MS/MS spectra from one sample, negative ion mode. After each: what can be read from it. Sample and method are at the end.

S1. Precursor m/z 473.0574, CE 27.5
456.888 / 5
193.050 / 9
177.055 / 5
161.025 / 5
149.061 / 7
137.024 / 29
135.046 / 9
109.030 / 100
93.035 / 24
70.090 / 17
Low-mass fragments fit 137.024 C7H5O3-, 109.030 C6H5O2-, 93.035 C6H5O-. Possible markers: 137.024 (hydroxybenzoate), 93.035 (phenolate). No confident formula. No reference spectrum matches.

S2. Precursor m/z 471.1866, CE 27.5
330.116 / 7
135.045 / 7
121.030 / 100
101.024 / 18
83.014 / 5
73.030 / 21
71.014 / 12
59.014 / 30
Low-mass fragments fit 121.030 C7H5O2-, 101.024 C4H5O3-, 73.030 C3H5O2-, 71.014 C3H3O2-, 59.014 C2H3O2-. No confident formula. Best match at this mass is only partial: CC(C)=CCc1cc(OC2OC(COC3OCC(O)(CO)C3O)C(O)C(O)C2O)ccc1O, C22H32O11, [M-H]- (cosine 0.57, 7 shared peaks).

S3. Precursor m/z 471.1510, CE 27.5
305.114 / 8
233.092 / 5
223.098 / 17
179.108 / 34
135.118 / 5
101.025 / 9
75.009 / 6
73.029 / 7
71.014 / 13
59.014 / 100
Ion C21H27O12-, likely [M-H]- of C21H28O12; structure open. Confidence 0.84.

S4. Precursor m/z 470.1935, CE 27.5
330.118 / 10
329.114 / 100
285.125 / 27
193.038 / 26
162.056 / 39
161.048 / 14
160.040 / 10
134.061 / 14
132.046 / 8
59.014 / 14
Ion C24H28N3O7-, likely [M-H]- of C24H29N3O7; structure open. Confidence 0.84.

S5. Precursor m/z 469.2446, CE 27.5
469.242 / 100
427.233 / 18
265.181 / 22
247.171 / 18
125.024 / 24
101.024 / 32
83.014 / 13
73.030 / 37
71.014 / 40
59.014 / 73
Low-mass fragments fit 125.024 C6H5O3-, 101.024 C4H5O3-, 73.030 C3H5O2-, 71.014 C3H3O2-, 59.014 C2H3O2-. Tentative formulas, best first: C24H37O9- (score 0.88, explains 80%). Top candidate: [M-H]- of C24H38O9. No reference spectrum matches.

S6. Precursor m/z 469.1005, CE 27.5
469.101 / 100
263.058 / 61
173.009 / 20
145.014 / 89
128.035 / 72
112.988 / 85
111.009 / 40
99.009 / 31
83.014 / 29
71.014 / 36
Low-mass fragments fit 145.014 C5H5O5-, 128.035 C5H6NO3-, 111.009 C5H3O3-, 99.009 C4H3O3-, 71.014 C3H3O2-. Tentative formulas, best first: C21H17N4O9- (score 0.23, explains 97%). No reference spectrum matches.

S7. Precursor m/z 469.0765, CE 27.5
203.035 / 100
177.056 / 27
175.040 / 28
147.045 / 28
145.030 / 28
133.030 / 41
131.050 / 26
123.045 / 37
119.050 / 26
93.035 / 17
Low-mass fragments fit 123.045 C7H7O2-, 119.050 C8H7O-, 93.035 C6H5O-. Possible markers: 93.035 (phenolate). Tentative formulas, best first: C23H17O11- (score 0.39, explains 97%). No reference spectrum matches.

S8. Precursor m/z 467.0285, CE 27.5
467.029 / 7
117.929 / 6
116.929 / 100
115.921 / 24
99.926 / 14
Reads as inorganic or metal-containing ion. Confidence 0.65.

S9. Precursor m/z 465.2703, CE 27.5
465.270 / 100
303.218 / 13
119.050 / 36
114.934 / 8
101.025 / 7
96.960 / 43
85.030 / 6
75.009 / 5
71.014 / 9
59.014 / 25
Mass differences fit C6H10O5 to 303.218. Low-mass fragments fit 119.050 C8H7O-, 101.025 C4H5O3-, 85.030 C4H5O2-, 71.014 C3H3O2-, 59.014 C2H3O2-. No confident formula. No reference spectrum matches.

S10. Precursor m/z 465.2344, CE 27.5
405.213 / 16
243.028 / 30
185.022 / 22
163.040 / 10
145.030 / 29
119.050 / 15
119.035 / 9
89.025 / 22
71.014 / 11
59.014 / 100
Mass differences fit C2H4O2 to 405.213. Tentative composition C21H37O11-. Confidence 0.71.

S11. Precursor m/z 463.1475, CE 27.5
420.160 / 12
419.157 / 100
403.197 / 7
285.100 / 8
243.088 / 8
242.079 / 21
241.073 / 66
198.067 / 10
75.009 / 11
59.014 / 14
Ion C20H23N4O9-, likely [M-H]- of C20H24N4O9; structure open. Confidence 0.80.

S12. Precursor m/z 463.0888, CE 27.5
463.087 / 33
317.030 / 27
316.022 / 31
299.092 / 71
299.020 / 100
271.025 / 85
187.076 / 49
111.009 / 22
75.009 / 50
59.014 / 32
Ion C21H19O12-, likely [M-H]- of C21H20O12; structure open. Confidence 1.00.
Possible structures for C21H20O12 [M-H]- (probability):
- Myricitrin, CC1OC(Oc2c(-c3cc(O)c(O)c(O)c3)oc3cc(O)cc(O)c3c2=O)C(O)C(O)C1O (0.14)
- gossypetin 8-rhamnoside, CC1OC(Oc2c(O)cc(O)c3c(=O)c(O)c(-c4ccc(O)c(O)c4)oc23)C(O)C(O)C1O (0.05)
- CC1OC(Oc2c(-c3ccc(O)c(O)c3)oc3c(c2=O)=C(O)C(=O)C(O)C=3)C(O)C(O)C1O (0.04)
- something else (0.77)

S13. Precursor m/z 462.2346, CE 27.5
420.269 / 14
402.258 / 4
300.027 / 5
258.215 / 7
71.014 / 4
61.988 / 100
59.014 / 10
Low-mass fragments fit 59.014 C2H3O2-. Tentative formulas, best first: C21H36NO10- (score 0.74, explains 50%). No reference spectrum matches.

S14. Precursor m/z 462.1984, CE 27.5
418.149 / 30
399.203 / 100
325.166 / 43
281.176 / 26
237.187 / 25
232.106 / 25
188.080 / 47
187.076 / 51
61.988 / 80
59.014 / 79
Low-mass fragments fit 59.014 C2H3O2-. No confident formula. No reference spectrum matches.

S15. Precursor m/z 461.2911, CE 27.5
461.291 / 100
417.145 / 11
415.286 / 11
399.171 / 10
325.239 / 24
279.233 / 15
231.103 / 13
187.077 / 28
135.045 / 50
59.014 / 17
Mass differences fit CH2O2 to 415.286. Low-mass fragments fit 59.014 C2H3O2-. No confident formula. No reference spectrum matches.

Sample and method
Organism listed for the study: Nephrolepis auriculata
Mass spectrometer: Q Exactive
Project: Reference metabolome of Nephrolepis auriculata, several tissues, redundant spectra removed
